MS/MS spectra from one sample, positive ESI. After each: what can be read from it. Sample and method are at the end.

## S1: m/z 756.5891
95.0854:10[C7H11+] 164.0086:9 360.3270:18[C24H42NO+] 364.2930:15 365.2958:10 391.3212:12[C25H43O3+] 392.3254:20 393.3286:16 593.5516:8[C38H73O4+ (C5H10NO3P lost)] 615.5739:100[C41H75O3+ (C2H8NO4P lost)]
Interpretation: Likely formula C43H82NO7P ([M+H]+, ion C43H83NO7P+). Likely class: Glycerophospholipids. Eluted at 22.9 min.

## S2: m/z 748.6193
184.0501:100 185.0816:16[C9H13O4+] 186.0699:4 478.4117:2 479.4326:3 606.6740:2 607.6548:14
Interpretation: Best ion formula, uncertain: C42H87NO7P+. Eluted at 23.0 min.

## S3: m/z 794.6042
95.0854:5[C7H11+] 121.1012:5[C9H13+] 146.9819:100[C2H5NaO4P+] 279.2686:10[C19H35O+] 307.3000:24[C21H39O+] 589.5565:19[C39H73O3+] 611.5377:18[C39H72NaO3+ (C5H14NO4P lost)] 653.5486:7 735.5311:74[C41H77NaO7P+ (C3H9N lost)] 794.6060:7[C44H86NNaO7P+ precursor]
Interpretation: Tentatively the lipid PC O-36:2 (C44H86NO7P, [M+Na]+). Eluted at 23.0 min.

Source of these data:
Organism: Homo sapiens
Mass spectrometer: LTQ Orbitrap Velos
This injection: strain: HEK293T cell line; material: cultured cells (lipid extract); genotype: ZIKV NS4B expression; method: positive ion mode lipidomics, LC-MS/MS
Data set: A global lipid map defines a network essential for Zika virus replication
Tags: lipidomics, Zika virus
Accession: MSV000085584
